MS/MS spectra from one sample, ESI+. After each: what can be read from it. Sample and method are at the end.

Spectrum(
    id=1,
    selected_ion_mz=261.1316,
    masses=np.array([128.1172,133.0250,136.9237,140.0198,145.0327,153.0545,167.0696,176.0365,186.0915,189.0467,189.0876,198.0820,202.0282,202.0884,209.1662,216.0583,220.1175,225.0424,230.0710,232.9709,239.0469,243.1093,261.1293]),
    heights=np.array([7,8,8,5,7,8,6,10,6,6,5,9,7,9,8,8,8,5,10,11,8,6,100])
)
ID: Tentative composition C10H22NaO6+. Another ion of the same compound would help confirm this. RT 0.7 min.

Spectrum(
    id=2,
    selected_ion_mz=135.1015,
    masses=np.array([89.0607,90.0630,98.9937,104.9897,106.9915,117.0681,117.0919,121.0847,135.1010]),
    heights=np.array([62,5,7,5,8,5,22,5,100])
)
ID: Neutral losses: H2O to 117.0919, C2H6O to 89.0607. The ion is C6H15O3+. This scan alone may not settle the call. RT 0.7 min.

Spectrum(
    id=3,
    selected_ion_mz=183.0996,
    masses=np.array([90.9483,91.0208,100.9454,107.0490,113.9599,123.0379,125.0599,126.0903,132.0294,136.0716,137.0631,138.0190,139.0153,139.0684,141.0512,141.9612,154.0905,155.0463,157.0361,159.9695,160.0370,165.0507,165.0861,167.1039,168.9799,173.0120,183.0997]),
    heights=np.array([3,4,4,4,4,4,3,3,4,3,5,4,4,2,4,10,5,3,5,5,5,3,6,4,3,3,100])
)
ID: Likely inorganic or metal-containing ion. This scan alone may not settle the call. (p = 0.77). RT 0.8 min.

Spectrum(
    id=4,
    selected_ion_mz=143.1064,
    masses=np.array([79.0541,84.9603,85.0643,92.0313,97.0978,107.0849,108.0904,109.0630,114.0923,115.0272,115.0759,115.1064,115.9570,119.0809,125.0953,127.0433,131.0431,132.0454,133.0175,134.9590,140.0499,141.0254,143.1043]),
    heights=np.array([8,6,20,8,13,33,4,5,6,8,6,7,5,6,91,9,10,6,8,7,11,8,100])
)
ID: Neutral losses: H2O to 125.0953, 2 H2O to 107.0849. Small ions: 115.0759 C6H11O2+. Ranked ion formulas (unconfirmed): C8H15O2+ (37% of fragment height). If right, neutral C8H14O2, [M+H]+. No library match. RT 0.8 min.

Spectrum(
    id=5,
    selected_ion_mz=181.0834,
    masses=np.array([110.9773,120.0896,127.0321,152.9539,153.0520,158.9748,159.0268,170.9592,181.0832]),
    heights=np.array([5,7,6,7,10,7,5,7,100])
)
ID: Neutral losses: C2H4 to 153.0520. Tentative composition C8H14NaO3+. This scan alone may not settle the call. RT 0.9 min.

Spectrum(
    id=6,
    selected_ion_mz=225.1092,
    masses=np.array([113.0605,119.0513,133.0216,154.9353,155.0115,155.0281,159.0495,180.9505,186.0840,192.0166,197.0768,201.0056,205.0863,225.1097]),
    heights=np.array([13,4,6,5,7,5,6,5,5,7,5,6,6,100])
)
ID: Neutral losses: C2H4 to 197.0768. Tentative composition C10H18NaO4+. This scan alone may not settle the call. RT 1.1 min.

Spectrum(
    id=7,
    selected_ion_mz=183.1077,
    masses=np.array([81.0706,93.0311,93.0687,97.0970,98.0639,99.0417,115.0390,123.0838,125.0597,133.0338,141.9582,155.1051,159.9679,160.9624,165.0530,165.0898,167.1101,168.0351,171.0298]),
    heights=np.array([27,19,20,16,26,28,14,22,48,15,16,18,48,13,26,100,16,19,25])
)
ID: Formula: undetermined. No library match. RT 1.3 min.

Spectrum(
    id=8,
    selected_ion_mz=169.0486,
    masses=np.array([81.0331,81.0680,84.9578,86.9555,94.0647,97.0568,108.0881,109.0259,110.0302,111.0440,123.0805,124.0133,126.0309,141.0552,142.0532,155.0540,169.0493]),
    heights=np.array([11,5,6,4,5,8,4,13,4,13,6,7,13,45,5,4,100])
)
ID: C8H9O4+; most likely C8H8O4 as [M+H]+. No structure assigned. This scan alone may not settle the call. (p = 0.87). RT 1.3 min.
Chance of each structure for C8H8O4 [M+H]+: 14% 2,6-Dimethoxyquinone, COC1=CC(=O)C=C(OC)C1=O; 11% 2,5-Dimethoxy-1,4-benzoquinone, COC1=CC(=O)C(OC)=CC1=O; 4% 4,5-dimethoxycyclohexa-3,5-diene-1,2-dione, COC1=CC(=O)C(=O)C=C1OC; 3% 3,5-dimethoxycyclohexa-3,5-diene-1,2-dione, COC1=CC(=O)C(=O)C(OC)=C1; 68% none of these

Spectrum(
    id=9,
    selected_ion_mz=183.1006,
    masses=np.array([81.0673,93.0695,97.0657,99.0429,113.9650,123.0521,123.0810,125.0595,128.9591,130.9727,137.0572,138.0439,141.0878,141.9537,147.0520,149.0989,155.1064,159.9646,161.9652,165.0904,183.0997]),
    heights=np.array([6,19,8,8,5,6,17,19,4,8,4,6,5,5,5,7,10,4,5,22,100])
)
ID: Neutral losses: H2O to 165.0904, CO to 155.1064. Small ions: 155.1064 C9H15O2+, 125.0595 C7H9O2+, 123.0810 C8H11O+, 93.0695 C7H9+. Formula: undetermined. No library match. RT 1.3 min.

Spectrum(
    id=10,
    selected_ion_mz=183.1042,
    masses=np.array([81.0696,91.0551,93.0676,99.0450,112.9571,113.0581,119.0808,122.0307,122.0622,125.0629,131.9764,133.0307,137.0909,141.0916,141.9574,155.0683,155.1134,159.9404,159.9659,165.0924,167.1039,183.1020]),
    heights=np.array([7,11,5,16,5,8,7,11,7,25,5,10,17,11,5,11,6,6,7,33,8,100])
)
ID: Neutral losses: H2O to 165.0924. Formula: undetermined. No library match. RT 1.4 min.

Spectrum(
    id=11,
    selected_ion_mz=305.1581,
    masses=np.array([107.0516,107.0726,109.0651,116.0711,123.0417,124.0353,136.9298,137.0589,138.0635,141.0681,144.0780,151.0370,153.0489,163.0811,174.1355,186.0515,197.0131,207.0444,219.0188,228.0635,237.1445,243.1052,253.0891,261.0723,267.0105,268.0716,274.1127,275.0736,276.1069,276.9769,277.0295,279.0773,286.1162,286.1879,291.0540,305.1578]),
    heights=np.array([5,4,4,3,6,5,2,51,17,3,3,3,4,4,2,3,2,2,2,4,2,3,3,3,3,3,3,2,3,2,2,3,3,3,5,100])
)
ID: Likely Hexaethylene glycol, OCCOCCOCCOCCOCCOCCO or a close isomer (C12H26O7, [M+Na]+). Another ion of the same compound would help confirm this. (p = 0.75). RT 1.5 min.

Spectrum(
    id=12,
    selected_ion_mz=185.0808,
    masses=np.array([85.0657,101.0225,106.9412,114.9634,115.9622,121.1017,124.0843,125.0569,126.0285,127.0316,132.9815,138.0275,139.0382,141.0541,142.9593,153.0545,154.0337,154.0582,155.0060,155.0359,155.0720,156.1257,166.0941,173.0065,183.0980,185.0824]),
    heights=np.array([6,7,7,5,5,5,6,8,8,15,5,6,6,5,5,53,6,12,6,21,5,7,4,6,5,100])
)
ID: Neutral losses: CH4O to 153.0545, C2H6O to 139.0382. Small ions: 153.0545 C8H9O3+, 101.0225 C4H5O3+. Formula: undetermined. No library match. RT 1.6 min.

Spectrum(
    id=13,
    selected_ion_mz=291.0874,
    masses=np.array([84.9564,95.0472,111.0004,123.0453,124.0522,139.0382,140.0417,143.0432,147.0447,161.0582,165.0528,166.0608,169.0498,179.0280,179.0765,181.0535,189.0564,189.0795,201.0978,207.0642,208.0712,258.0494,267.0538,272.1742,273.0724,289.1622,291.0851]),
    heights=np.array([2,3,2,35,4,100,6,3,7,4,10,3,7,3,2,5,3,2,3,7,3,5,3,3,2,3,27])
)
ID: C15H15O6+; most likely C15H14O6 as [M+H]+. No structure assigned. This scan alone may not settle the call. (p = 0.82). RT 1.6 min.
Chance of each structure for C15H14O6 [M+H]+: 32% epicatechin, Oc1cc(O)c2c(c1)OC(c1ccc(O)c(O)c1)C(O)C2; 4% 3`,4,4`,5,7-Pentahydroxyflavan, Oc1cc(O)c2c(c1)OC(c1ccc(O)c(O)c1)CC2O; 3% 2-(2,3-dihydroxyphenyl)-3,4-dihydro-2H-chromene-3,5,7-triol, Oc1cc(O)c2c(c1)OC(c1cccc(O)c1O)C(O)C2; 61% none of these

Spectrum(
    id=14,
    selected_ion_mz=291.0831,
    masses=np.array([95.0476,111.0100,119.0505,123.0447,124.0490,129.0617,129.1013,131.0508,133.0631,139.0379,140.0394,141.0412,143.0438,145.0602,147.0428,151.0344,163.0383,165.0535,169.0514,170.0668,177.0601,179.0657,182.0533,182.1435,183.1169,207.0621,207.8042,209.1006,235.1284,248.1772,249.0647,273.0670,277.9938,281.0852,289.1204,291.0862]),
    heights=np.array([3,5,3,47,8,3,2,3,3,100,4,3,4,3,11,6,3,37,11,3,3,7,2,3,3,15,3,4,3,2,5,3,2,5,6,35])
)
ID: Tentative composition C13H16NaO6+. This scan alone may not settle the call. (p = 0.71). RT 1.6 min.

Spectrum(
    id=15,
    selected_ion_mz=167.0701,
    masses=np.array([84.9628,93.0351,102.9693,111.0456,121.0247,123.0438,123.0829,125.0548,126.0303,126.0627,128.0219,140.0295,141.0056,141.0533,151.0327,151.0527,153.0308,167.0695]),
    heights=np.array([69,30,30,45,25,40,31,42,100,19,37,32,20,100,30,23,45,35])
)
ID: C9H11O3+; most likely C9H10O3 as [M+H]+. No structure assigned. Much of the strong signal is not assigned to this ion. RT 1.7 min.
